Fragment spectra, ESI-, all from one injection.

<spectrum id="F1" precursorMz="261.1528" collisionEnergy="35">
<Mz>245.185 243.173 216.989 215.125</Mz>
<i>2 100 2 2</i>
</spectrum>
Composition C13H25O3S-; not identified further. A better scan would help confirm this. Much of the strong signal is not assigned to this ion. Retention time: 3244 s.

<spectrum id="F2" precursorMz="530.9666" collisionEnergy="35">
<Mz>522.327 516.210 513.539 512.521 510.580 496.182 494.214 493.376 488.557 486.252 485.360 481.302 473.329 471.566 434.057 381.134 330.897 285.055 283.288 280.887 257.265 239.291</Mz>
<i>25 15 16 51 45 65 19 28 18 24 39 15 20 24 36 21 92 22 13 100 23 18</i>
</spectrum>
Tentative composition C14H12O20P-. Much of the strong signal is not assigned to this ion. Retention time: 4307 s.

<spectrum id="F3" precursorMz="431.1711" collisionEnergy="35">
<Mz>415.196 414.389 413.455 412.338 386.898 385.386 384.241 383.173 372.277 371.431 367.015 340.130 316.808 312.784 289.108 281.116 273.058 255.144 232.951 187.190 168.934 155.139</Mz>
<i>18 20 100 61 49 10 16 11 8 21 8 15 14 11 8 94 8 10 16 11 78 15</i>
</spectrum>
Tentative composition C23H27O8-. Much of the strong signal is not assigned to this ion. Retention time: 4351 s.

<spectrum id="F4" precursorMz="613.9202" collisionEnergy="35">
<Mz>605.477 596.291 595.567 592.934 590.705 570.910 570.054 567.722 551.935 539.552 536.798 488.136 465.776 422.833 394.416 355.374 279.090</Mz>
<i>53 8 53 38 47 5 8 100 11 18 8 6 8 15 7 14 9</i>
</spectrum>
Likely inorganic or metal-containing ion. Estimated probability 0.65. The spectrum may be mixed. Retention time: 2993 s.

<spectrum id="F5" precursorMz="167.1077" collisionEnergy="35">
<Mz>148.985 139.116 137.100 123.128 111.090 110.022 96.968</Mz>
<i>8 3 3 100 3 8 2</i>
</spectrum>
Tentative composition C10H15O2-. Much of the strong signal is not assigned to this ion. The spectrum may be mixed. Retention time: 3677 s.

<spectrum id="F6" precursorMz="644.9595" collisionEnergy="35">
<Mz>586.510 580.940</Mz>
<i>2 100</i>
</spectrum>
Likely inorganic or metal-containing ion. Estimated probability 0.65. Retention time: 4368 s.

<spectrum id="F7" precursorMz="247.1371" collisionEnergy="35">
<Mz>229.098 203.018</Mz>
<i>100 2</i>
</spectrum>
Composition C12H23O3S-; not identified further. A better scan would help confirm this. Much of the strong signal is not assigned to this ion. The spectrum may be mixed. Retention time: 3288 s.

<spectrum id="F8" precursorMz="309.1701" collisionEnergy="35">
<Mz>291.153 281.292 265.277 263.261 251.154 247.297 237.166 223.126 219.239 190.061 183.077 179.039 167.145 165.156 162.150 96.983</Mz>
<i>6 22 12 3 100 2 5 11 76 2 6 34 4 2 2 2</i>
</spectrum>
Tentative composition C17H25O5-. Much of the strong signal is not assigned to this ion. Retention time: 4406 s.

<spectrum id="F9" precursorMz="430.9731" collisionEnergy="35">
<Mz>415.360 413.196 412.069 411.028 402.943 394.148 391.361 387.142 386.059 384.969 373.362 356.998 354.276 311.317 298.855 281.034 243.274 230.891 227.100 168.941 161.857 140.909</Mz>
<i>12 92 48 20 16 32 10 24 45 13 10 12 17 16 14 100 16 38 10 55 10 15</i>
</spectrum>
Neutral losses: C2H4 to 402.943, CH2O2 to 384.969. Retention time: 4078 s.

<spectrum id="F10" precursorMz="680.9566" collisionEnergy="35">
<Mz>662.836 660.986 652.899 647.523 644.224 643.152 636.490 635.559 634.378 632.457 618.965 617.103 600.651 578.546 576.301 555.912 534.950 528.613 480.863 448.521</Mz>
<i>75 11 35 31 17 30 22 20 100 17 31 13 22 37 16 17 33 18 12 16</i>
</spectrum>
Likely inorganic or metal-containing ion. Estimated probability 0.65. Retention time: 3774 s.

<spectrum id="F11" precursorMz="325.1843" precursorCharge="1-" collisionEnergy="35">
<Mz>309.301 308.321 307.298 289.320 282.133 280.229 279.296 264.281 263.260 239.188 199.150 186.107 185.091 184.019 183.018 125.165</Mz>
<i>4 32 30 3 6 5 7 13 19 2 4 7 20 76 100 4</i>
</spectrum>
Tentative composition C18H29O3S-. Much of the strong signal is not assigned to this ion. Retention time: 4318 s.

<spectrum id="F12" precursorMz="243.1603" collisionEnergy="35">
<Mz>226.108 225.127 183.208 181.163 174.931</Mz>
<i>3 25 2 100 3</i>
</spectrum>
Tentative composition C13H23O4-. Much of the strong signal is not assigned to this ion. The spectrum may be mixed. Retention time: 4049 s.

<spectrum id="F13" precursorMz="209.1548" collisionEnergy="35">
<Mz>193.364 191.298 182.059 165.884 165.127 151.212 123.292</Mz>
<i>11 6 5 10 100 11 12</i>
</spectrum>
Tentative composition C13H21O2-. Much of the strong signal is not assigned to this ion. The spectrum may be mixed. Retention time: 4280 s.

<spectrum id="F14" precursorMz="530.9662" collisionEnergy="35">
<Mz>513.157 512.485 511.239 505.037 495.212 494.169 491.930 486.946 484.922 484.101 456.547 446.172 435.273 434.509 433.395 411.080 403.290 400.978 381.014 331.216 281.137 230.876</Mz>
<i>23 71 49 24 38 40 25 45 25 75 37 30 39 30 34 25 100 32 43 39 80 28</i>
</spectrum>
Tentative composition C14H12O20P-. Much of the strong signal is not assigned to this ion. Retention time: 3817 s.

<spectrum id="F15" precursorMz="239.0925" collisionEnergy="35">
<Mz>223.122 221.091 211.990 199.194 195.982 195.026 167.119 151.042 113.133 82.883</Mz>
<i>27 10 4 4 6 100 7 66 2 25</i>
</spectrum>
Tentative composition C12H15O5-. A better scan would help confirm this. Much of the strong signal is not assigned to this ion. Retention time: 3494 s.

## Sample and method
MS platform: LTQ-FT (Thermo Fisher Scientific)
Run details: blank or medium control
Title: LC-MS analysis of parsley
